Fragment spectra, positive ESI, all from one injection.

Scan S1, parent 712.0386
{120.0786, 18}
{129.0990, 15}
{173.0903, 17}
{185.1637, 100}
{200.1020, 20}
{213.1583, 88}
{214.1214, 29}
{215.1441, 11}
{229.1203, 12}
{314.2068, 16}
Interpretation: No annotation. Retention 292 s.

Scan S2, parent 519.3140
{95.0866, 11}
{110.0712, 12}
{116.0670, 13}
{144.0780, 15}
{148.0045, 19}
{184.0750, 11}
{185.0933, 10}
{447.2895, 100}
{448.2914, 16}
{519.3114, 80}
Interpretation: Unknown. Retention 298 s.

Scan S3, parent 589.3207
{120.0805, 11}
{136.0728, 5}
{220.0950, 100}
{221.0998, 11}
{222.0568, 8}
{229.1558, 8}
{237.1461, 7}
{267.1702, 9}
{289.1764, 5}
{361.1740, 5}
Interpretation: By mass alone: 120.0805 C8H10N+. Retention 307 s.

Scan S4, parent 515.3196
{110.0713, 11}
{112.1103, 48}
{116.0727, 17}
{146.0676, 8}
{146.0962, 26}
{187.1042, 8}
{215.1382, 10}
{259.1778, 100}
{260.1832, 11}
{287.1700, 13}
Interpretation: Tentative composition C28H43N4O5+. This scan alone may not settle the call. Retention 308 s.
Fragment ions: m/z 287.1700 C12H23N4O4+; m/z 215.1382 C10H19N2O3+; m/z 146.0962 C10H12N+; m/z 110.0713 C5H8N3+
Candidates for C28H42N4O5 [M+H]+, with the chance of each: 0.11 CC(C)CC1NCCN(C(Cc2ccccc2)C(=O)N2CCC(CC(N)=O)C2C(=O)OC(C)(C)C)C1=O; 0.89 other

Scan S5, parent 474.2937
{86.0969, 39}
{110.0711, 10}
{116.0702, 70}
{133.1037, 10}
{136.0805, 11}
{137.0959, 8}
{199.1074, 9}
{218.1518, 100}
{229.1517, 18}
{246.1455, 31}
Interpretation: Tentative composition C26H40N3O5+. This scan alone may not settle the call. Retention 318 s.
Fragment ions: m/z 246.1455 C10H20N3O4+; m/z 199.1074 C9H15N2O3+; m/z 137.0959 C9H13O+; m/z 116.0702 C5H10NO2+; m/z 110.0711 C5H8N3+; m/z 86.0969 C5H12N+

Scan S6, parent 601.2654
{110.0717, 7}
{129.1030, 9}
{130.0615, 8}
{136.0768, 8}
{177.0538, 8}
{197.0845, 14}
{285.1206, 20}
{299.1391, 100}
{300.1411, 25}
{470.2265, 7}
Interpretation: Likely formula C33H36N4O7 ([M+H]+, ion C33H37N4O7+). Likely class: Tetrapyrroles and derivatives. This scan alone may not settle the call. Retention 321 s.
Fragment ions: m/z 470.2265 C25H32N3O6+; m/z 299.1391 C17H19N2O3+; m/z 197.0845 C13H11NO+•; m/z 177.0538 C10H9O3+; m/z 130.0615 C4H8N3O2+; m/z 129.1030 C6H13N2O+; m/z 110.0717 C5H8N3+

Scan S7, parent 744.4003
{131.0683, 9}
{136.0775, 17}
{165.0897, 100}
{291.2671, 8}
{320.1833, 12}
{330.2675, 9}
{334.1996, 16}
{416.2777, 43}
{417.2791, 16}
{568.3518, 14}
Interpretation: Tentative composition C37H62NO12S+. This scan alone may not settle the call. Retention 361 s.

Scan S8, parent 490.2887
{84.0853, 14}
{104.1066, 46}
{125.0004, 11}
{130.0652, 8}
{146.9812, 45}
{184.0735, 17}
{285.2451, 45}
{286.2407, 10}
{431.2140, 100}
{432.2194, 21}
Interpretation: Tentatively the lipid LPC 14:0 (C22H46NO7P, [M+Na]+). Retention 364 s.
Fragment ions: m/z 431.2140 C19H37NaO7P+; m/z 285.2451 C20H31N+•; m/z 146.9812 C2H5NaO4P+; m/z 130.0652 C9H8N+; m/z 104.1066 C5H14NO+

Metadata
Sample origin: Mus musculus
Acquired on: maXis
Study design: Antibiotic-treated mice were gavaged with individual bile acids (glycocholic, taurocholic, tyrosocholic, or a phenylalanocholic/leucocholic/tyrosocholic mix) or vehicle. Tissues and blood from many body sites were profiled by LC-MS to map bile acid distribution.
Run details: extract: methanol-water (7:3); treatment: gavage of phenylalanocholic, leucocholic and tyrosocholic acid mix; health: healthy; material: caecum; method: C18 reverse phase, ESI positive, maXis Impact HD; background: antibiotic treated (ampicillin, vancomycin, neomycin, metronidazole)
Title: Antibiotic Mice All Tissue
